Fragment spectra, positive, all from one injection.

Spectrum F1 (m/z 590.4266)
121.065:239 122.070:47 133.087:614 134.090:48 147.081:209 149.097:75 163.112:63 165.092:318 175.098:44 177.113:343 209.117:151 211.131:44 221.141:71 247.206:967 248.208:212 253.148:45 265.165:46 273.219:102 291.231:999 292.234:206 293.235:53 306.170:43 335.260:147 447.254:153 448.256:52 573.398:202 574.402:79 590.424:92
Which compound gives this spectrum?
Losses from the precursor: NH3 to 573.398. Tentatively CCCCCCCCCc1ccc(OCCOCCOCCOCCOCCOCCOCCOCCO)cc1 or a related isomer (C31H56O9, [M+NH4]+). Class: Benzene and substituted derivatives. Observed at 503 s.
Structure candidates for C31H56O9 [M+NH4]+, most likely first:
- 0.19 CCCCCCC(C)(C)c1ccc(OCCOCCOCCOCCOCCOCCOCCOCCO)cc1
- 0.19 CCCCCCCCCc1ccc(OCCOCCOCCOCCOCCOCCOCCOCCO)cc1
- 0.62 other

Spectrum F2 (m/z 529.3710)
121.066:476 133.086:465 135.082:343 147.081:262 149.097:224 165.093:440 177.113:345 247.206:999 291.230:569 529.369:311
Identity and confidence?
Tentative composition C29H53O8+. This ion alone may not settle the call. Observed at 507 s.

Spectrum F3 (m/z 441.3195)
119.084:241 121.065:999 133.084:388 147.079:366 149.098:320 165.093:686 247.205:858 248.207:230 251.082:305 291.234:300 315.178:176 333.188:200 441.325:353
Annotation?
Tentatively CCCCCCCCCc1ccc(OCCOCCOCCOCCOCCO)cc1 or a related isomer (C25H44O6, [M+H]+). A better scan would help confirm this. Observed at 509 s.
Structure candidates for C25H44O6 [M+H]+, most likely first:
- 0.32 CCCCCCCCCc1ccc(OCCOCCOCCOCCOCCO)cc1
- 0.03 CCCCCCC(C)(C)c1ccc(OCCOCCOCCOCCOCCO)cc1
- 0.65 other

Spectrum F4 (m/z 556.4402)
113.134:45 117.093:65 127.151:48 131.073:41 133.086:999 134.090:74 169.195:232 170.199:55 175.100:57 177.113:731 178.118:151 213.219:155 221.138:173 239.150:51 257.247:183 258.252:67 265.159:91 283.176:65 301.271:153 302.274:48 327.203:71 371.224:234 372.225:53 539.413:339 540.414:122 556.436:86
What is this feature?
Losses from the precursor: NH3 to 539.413. Tentatively Octaethylene glycol monododecyl ether, CCCCCCCCCCCCOCCOCCOCCOCCOCCOCCOCCOCCO or a related isomer (C28H58O9, [M+NH4]+). Class: Organooxygen compounds. Observed at 517 s.
Structure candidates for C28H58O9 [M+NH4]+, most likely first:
- 0.60 Octaethylene glycol monododecyl ether, CCCCCCCCCCCCOCCOCCOCCOCCOCCOCCOCCOCCO
- 0.40 other

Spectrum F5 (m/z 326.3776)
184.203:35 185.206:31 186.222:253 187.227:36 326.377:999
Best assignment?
Composition C22H48N+; not identified further. Class: Organonitrogen compounds. A better scan would help confirm this. Observed at 529 s.

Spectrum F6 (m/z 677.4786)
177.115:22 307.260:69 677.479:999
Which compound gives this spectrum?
Tentatively CCCCCCCCCCCCCCOCCOCCOCCOCCOCCOCCOCCOCCOCCOCCO or a related isomer (C34H70O11, [M+Na]+). Class: Organooxygen compounds. This ion alone may not settle the call. Observed at 571 s.

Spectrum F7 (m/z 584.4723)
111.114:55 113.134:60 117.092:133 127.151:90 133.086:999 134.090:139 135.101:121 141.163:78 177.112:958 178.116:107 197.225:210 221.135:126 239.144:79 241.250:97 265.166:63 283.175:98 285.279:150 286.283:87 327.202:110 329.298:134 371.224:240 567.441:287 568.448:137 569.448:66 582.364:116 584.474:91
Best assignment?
Losses from the precursor: NH3 to 567.441. Tentatively CCCCCCCCCCCCCCOCCOCCOCCOCCOCCOCCOCCOCCO or a related isomer (C30H62O9, [M+NH4]+). Class: Organooxygen compounds. Observed at 573 s.
Structure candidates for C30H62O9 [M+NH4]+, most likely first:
- 0.52 CCCCCCCCCCCCCCOCCOCCOCCOCCOCCOCCOCCOCCO
- 0.48 other

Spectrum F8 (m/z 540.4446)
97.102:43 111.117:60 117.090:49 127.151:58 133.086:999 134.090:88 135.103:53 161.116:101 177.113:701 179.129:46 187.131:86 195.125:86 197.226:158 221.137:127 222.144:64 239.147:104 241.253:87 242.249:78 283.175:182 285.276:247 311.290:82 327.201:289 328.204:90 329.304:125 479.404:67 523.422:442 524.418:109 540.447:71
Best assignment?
Losses from the precursor: NH3 to 523.422. Likely formula C28H58O8 ([M+NH4]+, ion C28H62NO8+). Class: Organooxygen compounds. A better scan would help confirm this. Observed at 574 s.
Structure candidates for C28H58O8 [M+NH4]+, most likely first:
- 0.36 CCCCCCCCCCCCCCOCCOCCOCCOCCOCCOCCOCCO
- 0.64 other

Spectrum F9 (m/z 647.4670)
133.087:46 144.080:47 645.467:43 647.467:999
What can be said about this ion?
Tentative composition C33H68NaO10+. A better scan would help confirm this. Observed at 594 s.

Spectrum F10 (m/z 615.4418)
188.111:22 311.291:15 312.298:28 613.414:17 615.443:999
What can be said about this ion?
Composition C32H64NaO9+; not identified further. This ion alone may not settle the call. Observed at 648 s.

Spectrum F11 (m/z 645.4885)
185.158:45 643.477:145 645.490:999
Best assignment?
Tentative composition C34H70NaO9+. This ion alone may not settle the call. Observed at 679 s.

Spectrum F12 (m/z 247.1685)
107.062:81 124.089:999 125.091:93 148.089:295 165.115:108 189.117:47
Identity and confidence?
The ion at 124.089 would be the monomer if this is a proton-bound dimer. Ranked ion formulas (unconfirmed): C16H23O2+, score 0.60. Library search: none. Observed at 854 s.

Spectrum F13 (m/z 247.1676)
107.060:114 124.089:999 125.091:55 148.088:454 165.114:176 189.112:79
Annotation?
Tentative composition C12H19N6+. Observed at 855 s.

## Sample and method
Organism listed for the study: Homo sapiens
Mass spectrometer: maXis
Sample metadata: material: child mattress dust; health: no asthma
Study: Mattress Dust
Tags: asthma
